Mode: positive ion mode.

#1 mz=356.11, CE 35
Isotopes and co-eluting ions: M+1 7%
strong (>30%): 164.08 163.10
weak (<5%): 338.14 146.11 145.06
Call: Composition C16H19O9+; not identified further. The selected precursor is its M+1 isotope peak. Retention time: 17.9 min.

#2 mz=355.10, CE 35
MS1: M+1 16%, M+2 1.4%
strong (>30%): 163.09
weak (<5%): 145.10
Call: Composition C16H19O9+; not identified further. This scan alone may not settle the call. Retention time: 17.9 min.

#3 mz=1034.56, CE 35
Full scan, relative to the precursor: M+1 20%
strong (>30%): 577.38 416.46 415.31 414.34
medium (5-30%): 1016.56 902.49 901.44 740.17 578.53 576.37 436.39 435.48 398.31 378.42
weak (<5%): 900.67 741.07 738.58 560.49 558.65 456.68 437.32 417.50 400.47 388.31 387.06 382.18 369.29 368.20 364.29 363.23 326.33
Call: Ion formula probably C50H84NO21+. This scan alone may not settle the call. Retention time: 21.3 min.

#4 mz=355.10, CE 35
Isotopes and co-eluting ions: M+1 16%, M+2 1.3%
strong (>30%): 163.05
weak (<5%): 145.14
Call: [M+H]+ of C16H18O9; probably Chlorogenic Acid, O=C(C=Cc1ccc(O)c(O)c1)OC1CC(O)(C(=O)O)CC(O)C1O or a near isomer. This scan alone may not settle the call. Retention time: 18.0 min.
Ranked candidates for C16H18O9 [M+H]+: Chlorogenic Acid, O=C(C=Cc1ccc(O)c(O)c1)OC1CC(O)(C(=O)O)CC(O)C1O (0.43); Cryptochlorogenic acid, O=C(C=Cc1ccc(O)c(O)c1)OC1C(O)CC(O)(C(=O)O)CC1O (0.10); 1-Caffeoylquinic acid, O=C(C=Cc1ccc(O)c(O)c1)OC1(C(=O)O)CC(O)C(O)C(O)C1 (0.08); O=C(C=Cc1ccc(O)c(O)c1)OC1CC(O)C(C(=O)O)C(O)C1O (0.03); O=C(C=Cc1ccc(O)c(O)c1)OC(=O)C1(O)CC(O)C(O)C(O)C1 (0.03); other (0.33)

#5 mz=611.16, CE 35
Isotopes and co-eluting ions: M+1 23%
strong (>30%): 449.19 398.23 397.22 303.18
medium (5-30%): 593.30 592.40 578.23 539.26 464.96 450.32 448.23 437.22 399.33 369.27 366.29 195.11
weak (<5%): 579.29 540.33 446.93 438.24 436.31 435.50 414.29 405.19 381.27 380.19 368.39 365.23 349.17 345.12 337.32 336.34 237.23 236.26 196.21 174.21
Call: Ion formula probably C27H31O16+. This scan alone may not settle the call. Retention time: 20.2 min.

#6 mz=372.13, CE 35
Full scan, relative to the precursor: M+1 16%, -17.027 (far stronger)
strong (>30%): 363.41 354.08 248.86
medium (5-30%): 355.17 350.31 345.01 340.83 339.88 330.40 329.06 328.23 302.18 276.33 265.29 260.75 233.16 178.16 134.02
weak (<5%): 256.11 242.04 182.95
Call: Composition C16H22NO9+; not identified further. This ion alone may not settle the call. Retention time: 17.9 min.

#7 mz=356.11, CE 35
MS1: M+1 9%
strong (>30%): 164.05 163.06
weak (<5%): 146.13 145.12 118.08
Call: [M+H]+ of C16H18O9; probably Chlorogenic Acid, O=C(C=Cc1ccc(O)c(O)c1)OC1CC(O)(C(=O)O)CC(O)C1O or a near isomer. The selected precursor is its M+1 isotope peak. Retention time: 17.9 min.

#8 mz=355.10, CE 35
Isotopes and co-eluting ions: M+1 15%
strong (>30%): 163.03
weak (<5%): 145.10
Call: Composition C16H19O9+; not identified further. This scan alone may not settle the call. Retention time: 17.9 min.

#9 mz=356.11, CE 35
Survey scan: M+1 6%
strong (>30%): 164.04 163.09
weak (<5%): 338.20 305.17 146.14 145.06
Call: Ion formula probably C16H19O9+. The selected precursor is its M+1 isotope peak. Retention time: 18.0 min.

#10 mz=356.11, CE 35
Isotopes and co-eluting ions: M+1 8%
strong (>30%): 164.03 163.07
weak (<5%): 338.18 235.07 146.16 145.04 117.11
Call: Ion formula probably C16H19O9+. The selected precursor is its M+1 isotope peak. Retention time: 18.0 min.

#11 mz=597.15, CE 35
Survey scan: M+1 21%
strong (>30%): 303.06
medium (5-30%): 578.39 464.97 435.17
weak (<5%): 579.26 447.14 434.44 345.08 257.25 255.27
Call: [M]+ of C26H29O16; a weak lead is Delphinidin-3-O-sambubioside, OCC1OC(Oc2cc3c(O)cc(O)cc3[o+]c2-c2cc(O)c(O)c(O)c2)C(OC2OCC(O)C(O)C2O)C(O)C1O or something close to it. Retention time: 19.9 min.
Ranked candidates: Delphinidin-3-O-sambubioside, OCC1OC(Oc2cc3c(O)cc(O)cc3[o+]c2-c2cc(O)c(O)c(O)c2)C(OC2OCC(O)C(O)C2O)C(O)C1O as [M]+ (0.08); Quercetin-3-O-vicianoside, O=c1c(OC2OC(COC3OCC(O)C(O)C3O)C(O)C(O)C2O)c(-c2ccc(O)c(O)c2)oc2cc(O)cc(O)c12 as [M+H]+ (0.04); other (0.88)

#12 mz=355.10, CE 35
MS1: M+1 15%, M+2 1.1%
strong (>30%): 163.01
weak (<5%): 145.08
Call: Composition C16H19O9+; not identified further. This scan alone may not settle the call. Retention time: 17.9 min.

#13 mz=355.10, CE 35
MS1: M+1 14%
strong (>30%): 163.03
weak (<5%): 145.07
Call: Composition C16H19O9+; not identified further. This scan alone may not settle the call. Retention time: 18.1 min.

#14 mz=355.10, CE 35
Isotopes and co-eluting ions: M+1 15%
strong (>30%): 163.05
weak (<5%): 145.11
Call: Composition C16H19O9+; not identified further. This scan alone may not settle the call. Retention time: 18.1 min.

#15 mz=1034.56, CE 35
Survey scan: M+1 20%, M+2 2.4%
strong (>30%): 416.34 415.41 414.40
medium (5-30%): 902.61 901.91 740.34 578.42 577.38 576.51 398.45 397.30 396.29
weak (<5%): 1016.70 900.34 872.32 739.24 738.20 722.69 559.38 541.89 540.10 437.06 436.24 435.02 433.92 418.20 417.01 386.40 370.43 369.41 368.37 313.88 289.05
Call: Ion formula probably C50H84NO21+. Retention time: 21.3 min.

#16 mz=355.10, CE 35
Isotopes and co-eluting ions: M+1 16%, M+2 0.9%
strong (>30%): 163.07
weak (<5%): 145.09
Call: Composition C16H19O9+; not identified further. This scan alone may not settle the call. Retention time: 18.0 min.

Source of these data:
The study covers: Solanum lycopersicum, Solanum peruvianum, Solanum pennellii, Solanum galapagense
Mass spectrometer: LTQ-FT (Thermo Fisher Scientific)
Run details: cultivar: LA1777; tissue: fruit; organism: Solanum habrochaites
Title: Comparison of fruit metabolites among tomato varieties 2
